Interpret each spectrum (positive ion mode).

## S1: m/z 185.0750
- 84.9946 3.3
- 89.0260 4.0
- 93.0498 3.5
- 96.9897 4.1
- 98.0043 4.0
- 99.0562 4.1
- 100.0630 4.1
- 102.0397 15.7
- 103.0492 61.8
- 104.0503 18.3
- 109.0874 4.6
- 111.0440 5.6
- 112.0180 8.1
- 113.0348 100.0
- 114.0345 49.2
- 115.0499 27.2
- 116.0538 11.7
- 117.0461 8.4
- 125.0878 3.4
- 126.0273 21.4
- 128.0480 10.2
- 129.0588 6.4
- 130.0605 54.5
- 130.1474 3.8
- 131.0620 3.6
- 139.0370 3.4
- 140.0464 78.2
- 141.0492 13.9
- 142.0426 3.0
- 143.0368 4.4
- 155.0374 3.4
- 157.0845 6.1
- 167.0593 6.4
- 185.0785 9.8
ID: No confident formula. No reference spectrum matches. RT 11.1 min.

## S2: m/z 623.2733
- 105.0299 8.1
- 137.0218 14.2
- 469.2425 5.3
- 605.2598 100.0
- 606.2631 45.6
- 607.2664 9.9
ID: Losses from the precursor: H2O to 605.2598. Candidate ion formulas, none certain: C33H40FN4O5S+, score 0.90; C30H38F3N4O7+, score 0.10. The first would be C33H39FN4O5S as [M+H]+. Under C33H40FN4O5S+: fragment formulas: 605.2598 C33H38FN4O4S+, 105.0299 C2H5N2O3+. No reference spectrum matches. RT 11.1 min.

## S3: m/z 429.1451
- 105.0323 17.7
- 274.0871 4.2 = C18H12NO2+
- 292.0974 9.5 = C18H14NO3+
- 345.0986 3.2
- 347.1121 5.2
- 348.1181 3.1
- 375.1096 3.9
- 393.1246 40.0 = C25H17N2O3+ (loss of 2 H2O)
- 394.1244 10.0
- 411.1330 100.0 = C25H19N2O4+ (loss of H2O)
- 412.1376 20.5
- 413.1388 5.6
- 429.1481 12.2 = precursor
ID: Likely formula C25H20N2O5 ([M+H]+, ion C25H21N2O5+). RT 11.2 min.

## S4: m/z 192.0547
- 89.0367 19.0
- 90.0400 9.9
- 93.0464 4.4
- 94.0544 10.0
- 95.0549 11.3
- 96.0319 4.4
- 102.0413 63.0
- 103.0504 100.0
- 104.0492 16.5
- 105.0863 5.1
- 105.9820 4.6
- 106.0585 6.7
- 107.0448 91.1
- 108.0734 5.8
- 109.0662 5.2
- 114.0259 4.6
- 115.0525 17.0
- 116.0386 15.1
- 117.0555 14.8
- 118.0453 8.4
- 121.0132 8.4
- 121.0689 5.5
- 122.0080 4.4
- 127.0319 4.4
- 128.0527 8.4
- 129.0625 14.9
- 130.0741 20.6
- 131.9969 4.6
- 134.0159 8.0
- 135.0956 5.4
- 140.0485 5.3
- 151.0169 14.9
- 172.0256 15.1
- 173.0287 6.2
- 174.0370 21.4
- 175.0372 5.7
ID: By mass alone: 117.0555 C5H9O3+. No confident formula. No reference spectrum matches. RT 11.2 min.

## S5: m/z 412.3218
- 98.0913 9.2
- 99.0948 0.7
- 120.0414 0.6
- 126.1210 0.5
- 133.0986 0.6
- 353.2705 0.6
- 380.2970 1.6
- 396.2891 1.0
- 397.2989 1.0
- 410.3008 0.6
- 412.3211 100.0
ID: Composition C27H42NO2+; not identified further. RT 11.2 min.

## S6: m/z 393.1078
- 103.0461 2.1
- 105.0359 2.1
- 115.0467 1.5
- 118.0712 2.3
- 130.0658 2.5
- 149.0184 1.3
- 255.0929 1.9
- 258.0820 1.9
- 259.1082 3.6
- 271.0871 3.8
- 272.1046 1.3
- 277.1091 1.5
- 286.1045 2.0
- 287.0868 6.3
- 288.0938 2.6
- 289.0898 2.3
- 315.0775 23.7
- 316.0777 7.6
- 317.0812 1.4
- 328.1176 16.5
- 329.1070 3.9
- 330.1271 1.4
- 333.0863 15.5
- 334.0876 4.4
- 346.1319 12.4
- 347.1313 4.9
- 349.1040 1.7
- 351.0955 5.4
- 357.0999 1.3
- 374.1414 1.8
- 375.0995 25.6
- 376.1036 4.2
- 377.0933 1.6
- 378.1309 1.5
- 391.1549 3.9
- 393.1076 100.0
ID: Losses from the precursor: C2H2O to 351.0955, C2H4O2 to 333.0863. By mass alone: 130.0658 C9H8N+. Candidate ion formulas, none certain: C19H19F2N2O3S+, score 0.49. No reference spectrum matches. RT 11.3 min.

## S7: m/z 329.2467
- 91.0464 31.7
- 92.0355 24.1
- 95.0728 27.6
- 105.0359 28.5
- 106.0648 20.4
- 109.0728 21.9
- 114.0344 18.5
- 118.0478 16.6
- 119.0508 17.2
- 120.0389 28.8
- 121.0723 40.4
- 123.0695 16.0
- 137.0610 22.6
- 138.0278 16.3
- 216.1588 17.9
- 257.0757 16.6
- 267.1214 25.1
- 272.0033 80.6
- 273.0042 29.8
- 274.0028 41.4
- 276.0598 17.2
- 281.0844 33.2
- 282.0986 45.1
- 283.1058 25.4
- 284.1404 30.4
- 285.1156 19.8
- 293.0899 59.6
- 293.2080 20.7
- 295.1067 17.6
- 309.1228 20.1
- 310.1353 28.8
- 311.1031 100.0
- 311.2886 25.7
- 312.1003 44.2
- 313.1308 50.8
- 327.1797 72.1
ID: By mass alone: 137.0610 C8H9O2+, 106.0648 C7H8N+. No confident formula. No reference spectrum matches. RT 11.3 min.

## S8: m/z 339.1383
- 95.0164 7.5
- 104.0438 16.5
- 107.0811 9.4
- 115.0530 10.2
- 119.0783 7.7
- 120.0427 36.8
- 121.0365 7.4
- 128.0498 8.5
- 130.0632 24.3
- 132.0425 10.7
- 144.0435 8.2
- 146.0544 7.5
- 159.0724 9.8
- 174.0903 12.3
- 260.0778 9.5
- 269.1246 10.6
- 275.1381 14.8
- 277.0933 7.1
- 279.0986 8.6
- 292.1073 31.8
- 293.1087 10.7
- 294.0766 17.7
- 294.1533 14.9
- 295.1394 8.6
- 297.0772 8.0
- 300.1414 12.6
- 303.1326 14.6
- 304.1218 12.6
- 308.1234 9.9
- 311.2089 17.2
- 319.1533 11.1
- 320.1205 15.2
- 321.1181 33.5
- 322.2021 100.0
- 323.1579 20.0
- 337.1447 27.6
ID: By mass alone: 128.0498 C9H6N+, 107.0811 C3H11N2O2+. No confident formula. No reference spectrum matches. RT 11.3 min.

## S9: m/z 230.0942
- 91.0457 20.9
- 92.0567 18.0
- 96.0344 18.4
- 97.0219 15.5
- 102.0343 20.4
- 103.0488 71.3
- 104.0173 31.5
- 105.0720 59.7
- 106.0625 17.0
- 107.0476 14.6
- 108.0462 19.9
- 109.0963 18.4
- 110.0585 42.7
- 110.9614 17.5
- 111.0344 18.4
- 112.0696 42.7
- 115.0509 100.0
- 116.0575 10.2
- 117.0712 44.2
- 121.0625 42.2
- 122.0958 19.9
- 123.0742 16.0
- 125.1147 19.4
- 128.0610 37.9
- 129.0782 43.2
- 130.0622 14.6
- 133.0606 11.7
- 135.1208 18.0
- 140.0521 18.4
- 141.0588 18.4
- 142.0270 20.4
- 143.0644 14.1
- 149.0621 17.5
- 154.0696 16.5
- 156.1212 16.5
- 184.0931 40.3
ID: By mass alone: 117.0712 C9H9+, 102.0343 C7H4N+. No confident formula. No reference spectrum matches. RT 11.4 min.

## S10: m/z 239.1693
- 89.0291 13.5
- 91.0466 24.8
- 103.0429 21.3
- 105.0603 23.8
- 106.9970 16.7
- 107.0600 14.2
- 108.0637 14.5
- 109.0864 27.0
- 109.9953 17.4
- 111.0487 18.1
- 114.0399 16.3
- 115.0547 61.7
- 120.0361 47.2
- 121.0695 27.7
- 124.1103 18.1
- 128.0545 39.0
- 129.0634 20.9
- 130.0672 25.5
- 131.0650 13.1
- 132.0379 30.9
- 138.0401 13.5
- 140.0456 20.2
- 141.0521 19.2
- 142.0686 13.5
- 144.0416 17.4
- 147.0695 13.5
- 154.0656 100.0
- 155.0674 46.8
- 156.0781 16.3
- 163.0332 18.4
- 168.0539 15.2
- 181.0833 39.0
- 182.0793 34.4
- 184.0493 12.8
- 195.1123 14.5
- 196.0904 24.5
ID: No confident formula. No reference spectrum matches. RT 11.4 min.

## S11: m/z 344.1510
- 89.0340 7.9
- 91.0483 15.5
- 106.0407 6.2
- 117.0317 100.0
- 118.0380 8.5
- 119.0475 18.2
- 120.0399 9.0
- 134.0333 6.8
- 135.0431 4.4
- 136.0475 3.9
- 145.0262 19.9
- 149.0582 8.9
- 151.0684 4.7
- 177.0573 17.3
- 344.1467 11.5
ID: Ion formula probably C19H22NO5+. A better scan would help confirm this. Much of the strong signal is not assigned to this ion. RT 11.5 min.

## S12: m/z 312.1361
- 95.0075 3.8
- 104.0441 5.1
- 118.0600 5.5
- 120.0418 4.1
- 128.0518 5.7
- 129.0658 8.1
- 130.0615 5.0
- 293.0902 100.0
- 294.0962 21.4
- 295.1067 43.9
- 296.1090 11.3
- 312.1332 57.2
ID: Likely formula C17H17N3O3 ([M+H]+, ion C17H18N3O3+). Much of the strong signal is not assigned to this ion. RT 11.5 min.

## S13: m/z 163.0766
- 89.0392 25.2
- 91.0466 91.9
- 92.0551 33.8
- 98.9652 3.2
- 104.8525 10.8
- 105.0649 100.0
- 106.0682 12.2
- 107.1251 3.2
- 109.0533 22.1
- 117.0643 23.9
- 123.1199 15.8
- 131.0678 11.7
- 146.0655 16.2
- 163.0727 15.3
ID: By mass alone: 89.0392 C7H5+. No confident formula. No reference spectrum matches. RT 11.5 min.

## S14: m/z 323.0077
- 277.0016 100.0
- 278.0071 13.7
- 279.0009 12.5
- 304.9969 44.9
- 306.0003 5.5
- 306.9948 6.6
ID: Losses from the precursor: H2O to 304.9969, CH2O2 to 277.0016. No confident formula. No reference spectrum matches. RT 11.7 min.

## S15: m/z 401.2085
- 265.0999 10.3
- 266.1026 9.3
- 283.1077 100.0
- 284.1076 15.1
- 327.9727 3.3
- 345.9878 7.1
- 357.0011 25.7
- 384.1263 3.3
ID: Candidate ion formulas, none certain: C22H29N2O5+, score 0.20. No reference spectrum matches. RT 11.7 min.

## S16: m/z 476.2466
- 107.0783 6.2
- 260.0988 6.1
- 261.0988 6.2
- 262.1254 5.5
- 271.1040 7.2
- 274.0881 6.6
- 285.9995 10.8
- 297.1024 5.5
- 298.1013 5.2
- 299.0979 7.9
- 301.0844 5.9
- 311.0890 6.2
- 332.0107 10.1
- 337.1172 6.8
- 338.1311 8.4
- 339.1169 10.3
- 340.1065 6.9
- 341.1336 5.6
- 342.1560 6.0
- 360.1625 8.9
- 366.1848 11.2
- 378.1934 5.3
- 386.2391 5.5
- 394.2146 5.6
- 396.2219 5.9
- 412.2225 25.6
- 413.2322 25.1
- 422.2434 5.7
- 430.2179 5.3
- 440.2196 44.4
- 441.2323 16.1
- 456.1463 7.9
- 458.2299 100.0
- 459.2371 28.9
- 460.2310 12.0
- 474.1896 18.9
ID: No confident formula. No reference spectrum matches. RT 11.7 min.

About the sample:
Organism or sample type: Bacillus velezensis
MS platform: micrOTOF-Q II
Preparation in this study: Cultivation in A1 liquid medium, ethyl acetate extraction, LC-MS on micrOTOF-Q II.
This injection: medium: A1 liquid medium; material: culture extract; extract: ethyl acetate
Data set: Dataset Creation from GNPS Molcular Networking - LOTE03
Tags: Marine, Bacteria
